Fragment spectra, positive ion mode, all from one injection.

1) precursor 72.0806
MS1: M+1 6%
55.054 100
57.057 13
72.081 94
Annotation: Composition C4H10N+; not identified further. May be an in-source fragment. Confidence 1.00. RT 162 s. CE 50.
Annotated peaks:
m/z 55.054 C4H7+
m/z 72.081 C4H10N+ precursor

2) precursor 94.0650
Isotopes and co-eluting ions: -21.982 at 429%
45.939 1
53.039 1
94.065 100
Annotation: Composition C6H8N+; not identified further. A better scan would help confirm this. Confidence 0.93. RT 159 s. CE 50.
Annotated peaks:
m/z 53.039 C4H5+
m/z 94.065 C6H8N+ precursor

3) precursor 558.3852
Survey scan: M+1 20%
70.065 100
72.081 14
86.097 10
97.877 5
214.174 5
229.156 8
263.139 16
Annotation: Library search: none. No formula scored well. By mass alone: 86.097 C5H12N+, 72.081 C4H10N+, 70.065 C4H8N+. RT 156 s. CE 50.

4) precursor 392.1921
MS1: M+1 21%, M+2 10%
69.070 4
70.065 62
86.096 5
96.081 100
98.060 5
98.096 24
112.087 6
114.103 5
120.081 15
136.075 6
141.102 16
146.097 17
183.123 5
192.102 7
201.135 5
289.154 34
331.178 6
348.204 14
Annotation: Ion formula probably C18H26N5O5+. Confidence 0.53. RT 153 s. CE 50.
Annotated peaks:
m/z 69.070 C5H9+
m/z 70.065 C4H8N+
m/z 86.096 C5H12N+
m/z 96.081 C6H10N+
m/z 98.060 C5H8NO+
m/z 98.096 C6H12N+
m/z 112.087 C5H10N3+
m/z 114.103 C5H12N3+
m/z 120.081 C8H10N+
m/z 136.075 C8H10NO+
m/z 141.102 C7H13N2O+
m/z 146.097 C10H12N+
m/z 183.123 C8H15N4O+
m/z 192.102 C11H14NO2+
m/z 201.135 C8H17N4O2+
m/z 289.154 C16H21N2O3+

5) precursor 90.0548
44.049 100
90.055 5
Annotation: Composition C3H8NO2+; not identified further. A better scan would help confirm this. Confidence 0.98. RT 157 s. CE 50.
Chance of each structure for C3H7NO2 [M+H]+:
Alanine, CC(N)C(=O)O: 0.10
Sarcosine, CNCC(=O)O: 0.03
other: 0.87
Annotated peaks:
m/z 44.049 C2H6N+
m/z 90.055 C3H8NO2+ precursor

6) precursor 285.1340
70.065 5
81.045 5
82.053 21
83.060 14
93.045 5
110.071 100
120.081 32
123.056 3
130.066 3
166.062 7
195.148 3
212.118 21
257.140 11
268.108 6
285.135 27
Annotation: [M+H]+ of C15H16N4O2; probably CYCLO(-HIS-PHE), O=C1NC(Cc2cnc[nH]2)C(=O)NC1Cc1ccccc1 or a near isomer. Confidence 0.71. RT 155 s. CE 50.
Chance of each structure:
CYCLO(-HIS-PHE), O=C1NC(Cc2cnc[nH]2)C(=O)NC1Cc1ccccc1 as [M+H]+: 0.71
Phe-his, NC(Cc1ccccc1)C(=O)NC(Cc1cnc[nH]1)C(=O)O as [M+H-H2O]+: 0.09
other: 0.20
Annotated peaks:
m/z 70.065 C4H8N+
m/z 81.045 C4H5N2+
m/z 83.060 C4H7N2+
m/z 93.045 C5H5N2+
m/z 110.071 C5H8N3+
m/z 120.081 C8H10N+
m/z 166.062 C7H8N3O2+
m/z 212.118 C13H14N3+
m/z 257.140 C14H17N4O+
m/z 268.108 C15H14N3O2+
m/z 285.135 C15H17N4O2+ precursor

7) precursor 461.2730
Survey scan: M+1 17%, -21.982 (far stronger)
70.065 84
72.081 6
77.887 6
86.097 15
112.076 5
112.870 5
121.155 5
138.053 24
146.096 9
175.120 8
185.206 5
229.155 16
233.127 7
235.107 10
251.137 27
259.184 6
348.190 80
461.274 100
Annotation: C22H38N4NaO5+; most likely C22H38N4O5 as [M+Na]+. No structure assigned. Confidence 0.85. RT 158 s. CE 50.
Chance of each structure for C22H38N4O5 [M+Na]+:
CC(C)CC(N)C(=O)N1CCCC1C(=O)N1CCCC1C(=O)NC(CC(C)C)C(=O)O: 0.05
CCC(C)C(N)C(=O)N1CCCC1C(=O)N1CCCC1C(=O)NC(C(=O)O)C(C)CC (in silico): 0.04
CCC(C)C(N)C(=O)N1CCCC1C(=O)N1CCCC1C(=O)NC(CC(C)C)C(=O)O (in silico): 0.04
other: 0.87
Annotated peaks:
m/z 70.065 C4H8N+
m/z 72.081 C4H10N+
m/z 86.097 C5H12N+
m/z 112.076 C6H10NO+
m/z 138.053 C5H9NNaO2+
m/z 146.096 C10H12N+
m/z 229.155 C11H21N2O3+
m/z 235.107 C12H15N2O3+
m/z 251.137 C11H20N2NaO3+
m/z 348.190 C16H27N3NaO4+
m/z 461.274 C22H38N4NaO5+ precursor

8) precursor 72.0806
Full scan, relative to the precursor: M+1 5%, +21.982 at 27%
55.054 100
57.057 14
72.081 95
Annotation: Composition C4H10N+; not identified further. May be an in-source fragment. Confidence 1.00. RT 158 s. CE 50.
Annotated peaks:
m/z 55.054 C4H7+
m/z 72.081 C4H10N+ precursor

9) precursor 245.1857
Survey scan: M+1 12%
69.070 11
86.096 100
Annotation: [M+H]+ of C12H24N2O3; a weak lead is H-Leu-Ile-OH, CCC(C)C(NC(=O)C(N)CC(C)C)C(=O)O or something close to it. Class: Carboxylic acids and derivatives. Confidence 0.52. RT 157 s. CE 50.
Chance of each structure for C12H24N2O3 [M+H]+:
Isoleucylisoleucine, CCC(C)C(N)C(=O)NC(C(=O)O)C(C)CC: 0.06
Leucylleucine, CC(C)CC(N)C(=O)NC(CC(C)C)C(=O)O: 0.05
H-Leu-Ile-OH, CCC(C)C(NC(=O)C(N)CC(C)C)C(=O)O: 0.05
H-Ile-Leu-OH, CCC(C)C(N)C(=O)NC(CC(C)C)C(=O)O: 0.04
other: 0.80
Annotated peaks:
m/z 69.070 C5H9+
m/z 86.096 C5H12N+

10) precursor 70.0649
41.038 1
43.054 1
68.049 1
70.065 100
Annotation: Composition C4H8N+; not identified further. Confidence 0.99. RT 154 s. CE 50.
Annotated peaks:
m/z 41.038 C3H5+
m/z 43.054 C3H7+
m/z 70.065 C4H8N+ precursor

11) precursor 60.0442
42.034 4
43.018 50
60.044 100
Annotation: Composition C2H6NO+; not identified further. Class: Carboximidic acids and derivatives. May be an in-source fragment. Confidence 1.00. RT 164 s. CE 50.
Annotated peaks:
m/z 42.034 C2H4N+
m/z 43.018 C2H3O+
m/z 60.044 C2H6NO+ precursor

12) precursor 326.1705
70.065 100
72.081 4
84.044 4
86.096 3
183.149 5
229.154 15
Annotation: C15H24N3O5+; most likely C15H23N3O5 as [M+H]+. No structure assigned. Confidence 0.77. The spectrum may be mixed. RT 163 s. CE 50.
Chance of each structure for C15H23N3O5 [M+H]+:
CC(C)C(NC(=O)C1CCCN1C(=O)C1CCC(=O)N1)C(=O)O (in silico): 0.10
other: 0.90
Annotated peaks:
m/z 70.065 C4H8N+
m/z 183.149 C10H19N2O+
m/z 229.154 C11H21N2O3+

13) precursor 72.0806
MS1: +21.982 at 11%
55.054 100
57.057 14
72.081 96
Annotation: Composition C4H10N+; not identified further. May be an in-source fragment. Confidence 1.00. RT 153 s. CE 50.
Annotated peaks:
m/z 55.054 C4H7+
m/z 72.081 C4H10N+ precursor

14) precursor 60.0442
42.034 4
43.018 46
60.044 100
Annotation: Composition C2H6NO+; not identified further. Class: Carboximidic acids and derivatives. Confidence 1.00. RT 155 s. CE 50.
Annotated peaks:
m/z 42.034 C2H4N+
m/z 43.018 C2H3O+
m/z 60.044 C2H6NO+ precursor

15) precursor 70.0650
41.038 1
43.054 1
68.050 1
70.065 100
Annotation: Composition C4H8N+; not identified further. Confidence 0.99. RT 159 s. CE 50.
Annotated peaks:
m/z 41.038 C3H5+
m/z 43.054 C3H7+
m/z 70.065 C4H8N+ precursor

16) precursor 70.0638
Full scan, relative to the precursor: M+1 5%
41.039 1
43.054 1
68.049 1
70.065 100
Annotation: Ion formula probably C4H8N+. Confidence 0.88. RT 161 s. CE 50.
Annotated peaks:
m/z 41.039 C3H5+
m/z 43.054 C3H7+
m/z 70.065 C4H8N+ precursor

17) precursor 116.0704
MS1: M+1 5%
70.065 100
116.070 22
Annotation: C5H10NO2+; most likely C5H9NO2 as [M+H]+. No structure assigned. Class: Carboxylic acids and derivatives. A better scan would help confirm this. Confidence 0.78. RT 159 s. CE 50.
Chance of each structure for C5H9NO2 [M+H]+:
Proline, O=C(O)C1CCCN1: 0.33
other: 0.67
Annotated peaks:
m/z 70.065 C4H8N+
m/z 116.070 C5H10NO2+ precursor

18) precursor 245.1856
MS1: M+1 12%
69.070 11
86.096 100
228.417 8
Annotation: [M+H]+ of C12H24N2O3; a weak lead is H-Leu-Ile-OH, CCC(C)C(NC(=O)C(N)CC(C)C)C(=O)O or something close to it. Class: Carboxylic acids and derivatives. Confidence 0.52. RT 162 s. CE 50.
Chance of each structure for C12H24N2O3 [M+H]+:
Isoleucylisoleucine, CCC(C)C(N)C(=O)NC(C(=O)O)C(C)CC: 0.06
Leucylleucine, CC(C)CC(N)C(=O)NC(CC(C)C)C(=O)O: 0.05
H-Leu-Ile-OH, CCC(C)C(NC(=O)C(N)CC(C)C)C(=O)O: 0.05
H-Ile-Leu-OH, CCC(C)C(N)C(=O)NC(CC(C)C)C(=O)O: 0.04
other: 0.80
Annotated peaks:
m/z 69.070 C5H9+
m/z 86.096 C5H12N+

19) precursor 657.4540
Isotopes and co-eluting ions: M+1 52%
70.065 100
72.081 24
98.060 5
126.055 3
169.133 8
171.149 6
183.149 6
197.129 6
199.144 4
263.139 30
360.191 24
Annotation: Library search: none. Tentative formulas, best first: C32H61N6O8+ (89% of fragment height). The first would be C32H60N6O8 as [M+H]+. Assuming C32H61N6O8+: fragments: 360.191 C19H26N3O4+, 263.139 C14H19N2O3+, 197.129 C10H17N2O2+, 183.149 C10H19N2O+, 171.149 C9H19N2O+, 169.133 C9H17N2O+, 98.060 C5H8NO+, 72.081 C4H10N+, 70.065 C4H8N+. RT 153 s. CE 50.

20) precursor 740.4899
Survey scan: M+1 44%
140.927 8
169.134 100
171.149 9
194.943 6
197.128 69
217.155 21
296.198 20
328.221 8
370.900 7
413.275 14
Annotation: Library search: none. No formula scored well. By mass alone: 171.149 C9H19N2O+, 169.134 C9H17N2O+. RT 154 s. CE 50.

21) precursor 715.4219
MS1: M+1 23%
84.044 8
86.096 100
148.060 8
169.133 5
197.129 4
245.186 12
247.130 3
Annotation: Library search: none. No formula scored well. By mass alone: 169.133 C9H17N2O+, 148.060 C5H10NO4+, 86.096 C5H12N+, 84.044 C4H6NO+. RT 160 s. CE 50.

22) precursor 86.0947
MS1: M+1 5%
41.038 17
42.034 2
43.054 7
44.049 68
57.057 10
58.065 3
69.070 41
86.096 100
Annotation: C5H12N+; most likely C5H11N as [M+H]+. No structure assigned. Confidence 0.83. RT 159 s. CE 50.
Chance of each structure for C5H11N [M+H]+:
Piperidine, C1CCNCC1: 0.11
other: 0.89
Annotated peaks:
m/z 41.038 C3H5+
m/z 43.054 C3H7+
m/z 44.049 C2H6N+
m/z 58.065 C3H8N+
m/z 69.070 C5H9+
m/z 86.096 C5H12N+ precursor

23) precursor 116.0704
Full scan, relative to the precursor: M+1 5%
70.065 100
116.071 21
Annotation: C5H10NO2+; most likely C5H9NO2 as [M+H]+. No structure assigned. Class: Carboxylic acids and derivatives. A better scan would help confirm this. Confidence 0.78. RT 164 s. CE 50.
Chance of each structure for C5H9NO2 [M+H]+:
Proline, O=C(O)C1CCCN1: 0.33
other: 0.67
Annotated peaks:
m/z 70.065 C4H8N+
m/z 116.071 C5H10NO2+ precursor

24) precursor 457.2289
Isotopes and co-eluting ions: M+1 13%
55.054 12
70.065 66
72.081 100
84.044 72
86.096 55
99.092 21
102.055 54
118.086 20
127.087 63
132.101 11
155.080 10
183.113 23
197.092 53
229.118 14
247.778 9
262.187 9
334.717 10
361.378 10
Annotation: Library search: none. Tentative formulas, best first: C20H33N4O8+ (79% of fragment height). By mass alone: 127.087 C6H11N2O+, 118.086 C5H12NO2+, 102.055 C4H8NO2+, 99.092 C5H11N2+, 86.096 C5H12N+, 84.044 C4H6NO+, 72.081 C4H10N+, 70.065 C4H8N+, 55.054 C4H7+. RT 160 s. CE 50.

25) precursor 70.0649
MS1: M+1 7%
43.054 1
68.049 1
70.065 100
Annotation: Composition C4H8N+; not identified further. May be an in-source fragment. Confidence 0.99. RT 163 s. CE 50.
Annotated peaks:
m/z 43.054 C3H7+
m/z 70.065 C4H8N+ precursor

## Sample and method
Source: Escherichia coli
Mass spectrometer: Thermo Orbitrap Exploris 240
Time: 2 h
Strain: clinical isolate
Dose: 4x MIC
Material: culture supernatant
Study: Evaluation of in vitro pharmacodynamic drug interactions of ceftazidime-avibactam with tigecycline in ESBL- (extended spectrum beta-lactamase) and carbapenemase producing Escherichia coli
